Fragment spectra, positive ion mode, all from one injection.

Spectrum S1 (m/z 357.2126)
dominant:
84.043 / 86.096 [C5H12N+] / 129.101 [C6H13N2O+] / 148.060 [C5H10NO4+] / 226.117 [C10H16N3O3+]
major:
84.081 [C5H10N+] / 115.085 [C5H11N2O+] / 339.199 [C16H27N4O4+ loss of H2O]
minor:
87.099 / 102.053 / 106.050 [C3H8NO3+] / 110.070 [C5H8N3+] / 112.085 [C5H10N3+] / 120.081 [C8H10N+] / 130.050 [C5H8NO3+] / 130.105 / 137.068 / 147.110 / 156.075 [C6H10N3O2+] / 174.067 / 183.150 [C10H19N2O+] / 197.126 [C10H17N2O2+] / 198.123 [C9H16N3O2+] / 213.149 [C12H21O3+] / 214.152 [C10H20N3O2+] / 223.157 / 227.144 / 228.171 [C11H22N3O2+] / 244.171 / 261.145 [C11H21N2O5+ loss of C5H8N2] / 263.102 / 322.175 [C16H24N3O4+ loss of H2O + NH3] / 325.223 / 334.143 / 340.201 / 342.247
Annotation?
Ion C16H29N4O5+, likely [M+H]+ of C16H28N4O5; structure open. Retention 2.3 min.

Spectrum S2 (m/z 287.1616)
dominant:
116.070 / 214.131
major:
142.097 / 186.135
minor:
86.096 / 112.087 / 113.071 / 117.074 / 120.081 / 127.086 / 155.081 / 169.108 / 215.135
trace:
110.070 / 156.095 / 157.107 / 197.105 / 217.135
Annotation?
Small ions: 116.070 C5H10NO2+, 113.071 C5H9N2O+, 86.096 C5H12N+. Formula candidates: C13H23N2O5+ (score 0.09, explains 82%). Retention 2.4 min.

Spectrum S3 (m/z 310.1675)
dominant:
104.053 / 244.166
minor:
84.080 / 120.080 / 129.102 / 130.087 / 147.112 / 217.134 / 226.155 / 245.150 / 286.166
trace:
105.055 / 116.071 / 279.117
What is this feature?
Best ion formula, uncertain: C16H24NO5+. Possibly formed in the source. Retention 2.4 min.

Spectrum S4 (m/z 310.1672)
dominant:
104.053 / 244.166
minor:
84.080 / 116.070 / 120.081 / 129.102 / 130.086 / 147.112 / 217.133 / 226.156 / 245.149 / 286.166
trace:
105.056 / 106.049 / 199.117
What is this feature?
Best ion formula, uncertain: C16H24NO5+. Possibly formed in the source. Retention 2.4 min.

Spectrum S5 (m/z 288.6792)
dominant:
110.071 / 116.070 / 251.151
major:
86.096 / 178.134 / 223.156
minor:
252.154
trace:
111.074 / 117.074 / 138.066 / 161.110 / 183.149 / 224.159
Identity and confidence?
Small ions: 86.096 C5H12N+. Retention 2.5 min.

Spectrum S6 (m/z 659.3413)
dominant:
245.114 / 489.235
major:
217.134 [C13H17N2O+] / 659.341 [C32H47N6O9+ (precursor)]
minor:
120.080 [C8H10N+] / 171.113 [C8H15N2O2+] / 246.118 / 268.166 / 387.240 / 415.234 / 490.238
trace:
141.102 / 143.118 [C7H15N2O+] / 169.097 [C8H13N2O2+] / 392.180 / 416.239 / 560.271
Which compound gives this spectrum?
Likely CC(NC(=O)C(N)C(C)C)C(=O)N1CCCC1C(=O)NC(Cc1ccccc1)C(=O)N1CCCC1C(=O)NC(CCC(=O)O)C(=O)O or a close isomer (C32H46N6O9, [M+H]+). Class: Carboxylic acids and derivatives. Retention 2.5 min.
Chance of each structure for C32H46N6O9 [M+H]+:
  CC(NC(=O)C(N)C(C)C)C(=O)N1CCCC1C(=O)NC(Cc1ccccc1)C(=O)N1CCCC1C(=O)NC(CCC(=O)O)C(=O)O (0.79)
  none of these (0.21)

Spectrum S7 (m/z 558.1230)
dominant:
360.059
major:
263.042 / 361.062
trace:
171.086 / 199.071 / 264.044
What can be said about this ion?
Formula candidates: C24H25NNaO13+ (score 0.10, explains 100%). Retention 2.6 min.

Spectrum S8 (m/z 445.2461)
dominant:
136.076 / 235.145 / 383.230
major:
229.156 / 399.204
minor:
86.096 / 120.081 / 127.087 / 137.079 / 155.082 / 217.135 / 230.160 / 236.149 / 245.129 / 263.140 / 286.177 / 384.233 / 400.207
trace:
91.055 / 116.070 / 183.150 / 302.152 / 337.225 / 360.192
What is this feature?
Precursor loses C2H6O to 399.204. Small ions: 120.081 C8H10N+, 86.096 C5H12N+. Retention 2.8 min.

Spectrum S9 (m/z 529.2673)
dominant:
227.119 [C14H15N2O+] / 255.112 [C15H15N2O2+] / 283.109
major:
130.063 / 229.154 [C11H21N2O3+]
minor:
158.057 / 228.121 / 229.118 [C10H17N2O4+] / 230.158 / 256.117 / 284.110 / 380.161
trace:
116.072 / 131.067 / 381.160 [C25H21N2O2+]
What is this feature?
Best ion formula, uncertain: C27H37N4O7+. Another ion of the same compound would help confirm this. Retention 3.0 min.

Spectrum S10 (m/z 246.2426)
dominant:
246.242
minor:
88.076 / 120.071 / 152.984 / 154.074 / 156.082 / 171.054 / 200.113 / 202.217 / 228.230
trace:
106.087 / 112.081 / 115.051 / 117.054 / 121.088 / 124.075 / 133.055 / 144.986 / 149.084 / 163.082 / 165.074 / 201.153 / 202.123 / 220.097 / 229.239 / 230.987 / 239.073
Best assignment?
Best ion formula, uncertain: C14H32NO2+. Retention 3.1 min.

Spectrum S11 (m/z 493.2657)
dominant:
194.117 [C11H16NO2+] / 279.134 [C14H19N2O4+]
major:
223.144 [C12H19N2O2+] / 376.188
minor:
124.076 [C7H10NO+] / 138.055 [C7H8NO2+] / 154.117 / 165.103 [C9H13N2O+] / 195.119 / 215.136 / 229.156 / 247.140 [C9H19N4O4+] / 251.143 [C18H19O+] / 269.146 / 280.135 / 348.190 [C18H26N3O4+] / 447.260 [C23H35N4O5+ loss of CH2O2] / 475.265 / 493.271
trace:
86.102 / 120.082 / 152.071 / 217.091 / 224.149 / 269.099 [C13H17O6+] / 349.197 / 377.199
Annotation?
Ion C24H37N4O7+, likely [M+H]+ of C24H36N4O7; structure open. Retention 3.1 min.

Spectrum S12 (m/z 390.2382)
dominant:
188.143 [C13H18N+] / 277.154 [C15H21N2O3+] / 390.240 [C21H32N3O4+ (precursor)]
major:
120.078 / 132.080 [C9H10N+]
minor:
79.055 [C6H7+] / 83.062 [C4H7N2+] / 117.071 [C9H9+] / 118.086 [C5H12NO2+] / 124.071 / 128.058 / 130.070 / 146.079 [C6H12NO3+] / 147.092 [C9H11N2+] / 173.082 [C8H13O4+] / 178.085 [C10H12NO2+] / 188.104 / 189.074 / 189.149 / 200.124 / 206.157 / 218.167 / 231.147 [C14H19N2O+] / 245.162 / 257.104 / 273.109 [C16H17O4+] / 273.160 [C16H21N2O2+] / 278.155 / 280.200 [C15H26N3O2+] / 301.124 / 305.168 / 310.105 / 335.666 / 341.181 / 360.146 / 388.151
Which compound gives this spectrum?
Best ion formula, uncertain: C21H32N3O4+. A better scan would help confirm this. Retention 3.1 min.

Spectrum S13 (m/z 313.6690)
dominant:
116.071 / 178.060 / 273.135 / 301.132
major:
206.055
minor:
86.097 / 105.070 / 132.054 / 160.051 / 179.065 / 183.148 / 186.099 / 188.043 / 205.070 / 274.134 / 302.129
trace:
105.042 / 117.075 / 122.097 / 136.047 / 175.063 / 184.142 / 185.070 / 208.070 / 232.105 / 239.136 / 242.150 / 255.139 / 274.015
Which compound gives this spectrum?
Small ions: 86.097 C5H12N+. Retention 3.1 min.

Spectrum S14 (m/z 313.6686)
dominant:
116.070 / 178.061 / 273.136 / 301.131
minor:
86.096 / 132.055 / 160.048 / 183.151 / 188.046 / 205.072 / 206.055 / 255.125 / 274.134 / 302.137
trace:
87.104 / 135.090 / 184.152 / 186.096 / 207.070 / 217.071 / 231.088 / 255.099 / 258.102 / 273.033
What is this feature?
Small ions: 86.096 C5H12N+. Retention 3.2 min.

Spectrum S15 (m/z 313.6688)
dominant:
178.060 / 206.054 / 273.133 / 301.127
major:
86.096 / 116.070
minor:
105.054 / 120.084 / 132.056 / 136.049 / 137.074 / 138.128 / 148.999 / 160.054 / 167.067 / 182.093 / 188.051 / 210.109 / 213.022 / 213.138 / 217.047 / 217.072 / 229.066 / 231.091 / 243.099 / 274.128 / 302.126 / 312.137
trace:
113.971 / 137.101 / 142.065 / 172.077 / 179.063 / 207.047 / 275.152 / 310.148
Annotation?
Small ions: 105.054 C4H9O3+, 86.096 C5H12N+. Retention 3.2 min.

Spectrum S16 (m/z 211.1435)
dominant:
211.144 [C11H19N2O2+ (precursor)]
minor:
86.096 [C5H12N+] / 154.073
trace:
84.959 / 87.100 / 91.054 [C7H7+] / 97.028 [C5H5O2+] / 138.120 / 147.969 / 150.134 / 150.994 / 151.087 [C8H11N2O+ loss of C3H8O] / 153.064 [C7H9N2O2+ loss of C4H10] / 167.119 [C9H15N2O+ loss of C2H4O] / 167.954 / 169.949 / 171.112 [C8H15N2O2+ loss of C3H4] / 182.117 [C10H16NO2+ loss of CH3N] / 183.100 / 183.148 [C10H19N2O+ loss of CO] / 193.072 / 195.131
What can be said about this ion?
[M+H]+ of C11H18N2O2; a weak lead is Cyclo(proline-leucine), CC(C)CC1NC(=O)C2CCCN2C1=O or something close to it. Class: Carboxylic acids and derivatives. A better scan would help confirm this. Retention 3.2 min.
Chance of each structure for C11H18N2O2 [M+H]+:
  Cyclo(proline-leucine), CC(C)CC1NC(=O)C2CCCN2C1=O (0.54)
  CCCCC1NC(=O)C2CCCN2C1=O (0.03)
  none of these (0.43)

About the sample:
Source: Escherichia coli
Instrument: maXis 4G
Preparation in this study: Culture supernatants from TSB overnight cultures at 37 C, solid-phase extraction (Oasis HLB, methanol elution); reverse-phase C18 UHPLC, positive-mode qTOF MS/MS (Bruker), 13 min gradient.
Material: culture supernatant
Medium: tryptic soy broth
Extract: solid-phase extraction, methanol eluate
Data set: AMG Bloom Attack
Repository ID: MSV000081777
